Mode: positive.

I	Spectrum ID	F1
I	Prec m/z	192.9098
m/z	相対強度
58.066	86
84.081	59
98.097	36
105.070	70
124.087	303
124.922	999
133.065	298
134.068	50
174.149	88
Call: No confident formula. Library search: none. Retention 0.3 min.

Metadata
Source given for the study: environmental samples
Acquired on: Q Exactive
Sample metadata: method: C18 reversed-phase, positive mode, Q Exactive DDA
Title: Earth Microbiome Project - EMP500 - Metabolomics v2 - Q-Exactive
